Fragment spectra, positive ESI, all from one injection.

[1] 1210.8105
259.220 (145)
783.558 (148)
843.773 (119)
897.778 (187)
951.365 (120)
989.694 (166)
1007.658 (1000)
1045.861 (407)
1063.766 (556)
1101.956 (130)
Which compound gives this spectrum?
Best ion formula, uncertain: C61H109N11NaO12+. Estimated probability 0.58. Observed at 52.8 min.

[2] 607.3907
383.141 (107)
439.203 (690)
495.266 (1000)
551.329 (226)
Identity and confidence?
C38H56O4P+; most likely C38H55O4P as [M+H]+. No structure assigned. Likely class: Organic phosphoric acids and derivatives. Estimated probability 0.88. Observed at 54.3 min.
Annotated peaks: 383.141 C22H24O4P+; 439.203 C26H32O4P+ loss of C12H24; 495.266 C30H40O4P+ loss of C8H16; 551.329 C34H48O4P+ loss of C4H8
Chance of each structure for C38H55O4P [M+H]+: CC(C)(C)c1ccc(OP(=O)(Oc2ccc(C(C)(C)C)cc2C(C)(C)C)Oc2ccc(C(C)(C)C)cc2C(C)(C)C)cc1 (in silico) (16%); (2-tert-butylphenyl) bis(2,4-ditert-butylphenyl) phosphate, CC(C)(C)c1ccc(OP(=O)(Oc2ccccc2C(C)(C)C)Oc2ccc(C(C)(C)C)cc2C(C)(C)C)c(C(C)(C)C)c1 (4%); something else (80%)

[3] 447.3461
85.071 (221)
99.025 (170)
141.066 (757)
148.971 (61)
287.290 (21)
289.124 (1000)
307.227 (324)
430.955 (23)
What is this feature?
Best ion formula, uncertain: C28H47O4+. Some main peaks are unassigned, so the spectrum may be mixed. Observed at 54.1 min.

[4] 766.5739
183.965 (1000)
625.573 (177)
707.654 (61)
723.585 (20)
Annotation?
Best ion formula, uncertain: C44H81NO7P+. Estimated probability 0.51. Observed at 53.3 min.
Annotated peaks: 183.965 C2H3NO7P+

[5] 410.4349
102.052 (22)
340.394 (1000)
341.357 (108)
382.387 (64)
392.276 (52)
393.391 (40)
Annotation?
Best ion formula, uncertain: C27H56NO+. Estimated probability 0.75. Observed at 54.0 min.
Annotated peaks: 340.394 C23H50N+ loss of C4H6O

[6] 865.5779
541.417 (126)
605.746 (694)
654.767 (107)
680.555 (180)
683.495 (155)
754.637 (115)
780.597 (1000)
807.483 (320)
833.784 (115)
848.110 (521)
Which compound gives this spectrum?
Best ion formula, uncertain: C45H86O13P+. This ion alone may not settle the call. Some main peaks are unassigned, so the spectrum may be mixed. Observed at 52.7 min.

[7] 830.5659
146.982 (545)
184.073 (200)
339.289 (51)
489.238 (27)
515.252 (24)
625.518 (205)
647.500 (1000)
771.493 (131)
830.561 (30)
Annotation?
C46H82NNaO8P+; most likely C46H82NO8P as [M+Na]+. No structure assigned. Likely class: Glycerophospholipids. Estimated probability 0.78. Observed at 53.7 min.
Annotated peaks: 146.982 C2H5NaO4P+; 339.289 C21H39O3+; 771.493 C43H73NaO8P+ loss of C3H9N; 830.561 C46H82NNaO8P+ (precursor)

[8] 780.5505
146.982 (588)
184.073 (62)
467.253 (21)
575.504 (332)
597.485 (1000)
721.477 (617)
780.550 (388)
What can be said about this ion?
C42H80NNaO8P+; most likely C42H80NO8P as [M+Na]+. No structure assigned. Estimated probability 0.83. Observed at 53.1 min.
Annotated peaks: 146.982 C2H5NaO4P+; 575.504 C37H67O4+; 721.477 C39H71NaO8P+ loss of C3H9N; 780.550 C42H80NNaO8P+ (precursor)

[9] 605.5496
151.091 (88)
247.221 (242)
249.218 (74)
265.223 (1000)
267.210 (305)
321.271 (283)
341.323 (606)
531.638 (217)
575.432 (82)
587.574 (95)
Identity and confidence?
Composition C39H73O4+; not identified further. This scan alone may not settle the call. Some main peaks are unassigned, so the spectrum may be mixed. Observed at 53.5 min.

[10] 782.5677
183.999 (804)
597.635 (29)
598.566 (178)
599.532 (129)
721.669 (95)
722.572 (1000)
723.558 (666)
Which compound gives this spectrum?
Best ion formula, uncertain: C44H81NO8P+. Observed at 53.8 min.

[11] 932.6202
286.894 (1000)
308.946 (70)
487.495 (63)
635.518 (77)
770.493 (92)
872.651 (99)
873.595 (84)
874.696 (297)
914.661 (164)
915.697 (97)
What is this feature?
Best ion formula, uncertain: C49H91NO13P+. This scan alone may not settle the call. Some main peaks are unassigned, so the spectrum may be mixed. Observed at 52.6 min.

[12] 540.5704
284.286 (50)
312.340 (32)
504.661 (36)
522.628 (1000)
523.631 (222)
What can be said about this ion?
Best ion formula, uncertain: C35H74NO2+. Observed at 53.6 min.

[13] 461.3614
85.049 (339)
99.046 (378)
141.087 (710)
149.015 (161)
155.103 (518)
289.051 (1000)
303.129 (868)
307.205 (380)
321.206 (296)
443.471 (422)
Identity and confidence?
Composition C29H49O4+; not identified further. This scan alone may not settle the call. Some main peaks are unassigned, so the spectrum may be mixed. Observed at 54.4 min.

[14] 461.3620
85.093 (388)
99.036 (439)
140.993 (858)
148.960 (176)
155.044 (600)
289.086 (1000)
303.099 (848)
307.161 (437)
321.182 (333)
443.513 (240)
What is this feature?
Composition C29H49O4+; not identified further. This scan alone may not settle the call. Some main peaks are unassigned, so the spectrum may be mixed. Observed at 53.3 min.

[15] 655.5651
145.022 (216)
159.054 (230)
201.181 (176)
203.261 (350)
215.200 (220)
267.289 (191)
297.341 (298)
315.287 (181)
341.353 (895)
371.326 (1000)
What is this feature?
Composition C43H75O4+; not identified further. This scan alone may not settle the call. Some main peaks are unassigned, so the spectrum may be mixed. Observed at 52.6 min.

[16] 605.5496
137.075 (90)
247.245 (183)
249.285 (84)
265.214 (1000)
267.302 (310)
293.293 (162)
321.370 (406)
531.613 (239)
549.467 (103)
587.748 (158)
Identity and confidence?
Best ion formula, uncertain: C39H73O4+. Observed at 52.4 min.

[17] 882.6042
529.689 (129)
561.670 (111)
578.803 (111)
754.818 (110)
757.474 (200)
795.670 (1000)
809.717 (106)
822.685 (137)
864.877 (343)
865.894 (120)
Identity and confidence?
Best ion formula, uncertain: C45H89NO13P+. This ion alone may not settle the call. Some main peaks are unassigned, so the spectrum may be mixed. Observed at 52.6 min.

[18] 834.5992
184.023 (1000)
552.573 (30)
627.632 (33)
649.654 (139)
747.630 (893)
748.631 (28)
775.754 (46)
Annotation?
Probably PC 40:6, C48H84NO8P, as [M+H]+. Estimated probability 0.71. Observed at 54.0 min.
Annotated peaks: 184.023 C7H6NO5+; 649.654 C46H83N+•

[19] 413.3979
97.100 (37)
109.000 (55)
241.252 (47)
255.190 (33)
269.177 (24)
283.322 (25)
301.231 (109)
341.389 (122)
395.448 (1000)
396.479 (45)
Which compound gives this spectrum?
Best ion formula, uncertain: C26H53O3+. This scan alone may not settle the call. Some main peaks are unassigned, so the spectrum may be mixed. Observed at 54.5 min.

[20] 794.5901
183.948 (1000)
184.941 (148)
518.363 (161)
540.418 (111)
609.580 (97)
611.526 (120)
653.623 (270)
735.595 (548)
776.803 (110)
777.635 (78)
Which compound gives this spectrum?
Best ion formula, uncertain: C42H85NO10P+. This scan alone may not settle the call. Observed at 53.6 min.

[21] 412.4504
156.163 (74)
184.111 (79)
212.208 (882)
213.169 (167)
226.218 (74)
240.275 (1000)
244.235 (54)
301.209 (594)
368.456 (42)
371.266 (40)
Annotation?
Composition C27H58NO+; not identified further. This scan alone may not settle the call. Some main peaks are unassigned, so the spectrum may be mixed. Observed at 52.0 min.

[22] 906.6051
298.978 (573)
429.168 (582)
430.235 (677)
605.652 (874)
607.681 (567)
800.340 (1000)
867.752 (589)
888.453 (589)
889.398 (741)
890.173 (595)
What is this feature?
Best ion formula, uncertain: C47H89NO13P+. This scan alone may not settle the call. Some main peaks are unassigned, so the spectrum may be mixed. Observed at 52.7 min.

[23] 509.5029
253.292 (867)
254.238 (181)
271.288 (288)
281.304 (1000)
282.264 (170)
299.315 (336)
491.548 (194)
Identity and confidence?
Composition C32H65N2O2+; not identified further. This scan alone may not settle the call. Some main peaks are unassigned, so the spectrum may be mixed. Observed at 54.1 min.

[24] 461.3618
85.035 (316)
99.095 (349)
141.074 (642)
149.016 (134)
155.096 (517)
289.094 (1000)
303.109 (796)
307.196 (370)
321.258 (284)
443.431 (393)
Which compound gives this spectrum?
Composition C29H49O4+; not identified further. This scan alone may not settle the call. Some main peaks are unassigned, so the spectrum may be mixed. Observed at 52.2 min.

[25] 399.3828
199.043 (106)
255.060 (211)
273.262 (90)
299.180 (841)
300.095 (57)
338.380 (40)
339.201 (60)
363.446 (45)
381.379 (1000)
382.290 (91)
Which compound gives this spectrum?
Best ion formula, uncertain: C25H51O3+. This ion alone may not settle the call. Some main peaks are unassigned, so the spectrum may be mixed. Observed at 52.1 min.

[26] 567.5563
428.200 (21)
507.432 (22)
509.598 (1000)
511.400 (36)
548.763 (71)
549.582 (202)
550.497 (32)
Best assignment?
Reads as inorganic or metal-containing ion. Estimated probability 0.65. Observed at 54.2 min.

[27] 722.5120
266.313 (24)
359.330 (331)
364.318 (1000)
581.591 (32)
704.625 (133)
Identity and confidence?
Composition C41H73NO7P+; not identified further. This scan alone may not settle the call. Observed at 53.2 min.

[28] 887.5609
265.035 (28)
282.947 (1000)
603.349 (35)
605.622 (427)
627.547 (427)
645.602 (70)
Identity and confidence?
Probably PI 36:1, C45H85O13P, as [M+Na]+. This scan alone may not settle the call. Estimated probability 0.75. Observed at 52.7 min.
Annotated peaks: 282.947 C4H5NaO11P+; 605.622 C41H81O2+; 645.602 C39H81O6+

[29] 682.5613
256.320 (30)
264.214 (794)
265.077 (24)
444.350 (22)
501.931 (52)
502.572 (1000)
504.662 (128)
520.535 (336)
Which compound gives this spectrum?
Composition C40H76NO7+; not identified further. This scan alone may not settle the call. Observed at 52.2 min.

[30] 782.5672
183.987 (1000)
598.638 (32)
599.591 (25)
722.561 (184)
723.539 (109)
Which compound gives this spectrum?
Best ion formula, uncertain: C44H81NO8P+. Observed at 52.8 min.

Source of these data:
Source: Homo sapiens
Instrument: LTQ Orbitrap Velos
Material: Calu-3 2B4 cells
Method: lipidomics, positive mode
Time: 18 hours
Treatment: MERS-CoV delta4b mutant infection
Project: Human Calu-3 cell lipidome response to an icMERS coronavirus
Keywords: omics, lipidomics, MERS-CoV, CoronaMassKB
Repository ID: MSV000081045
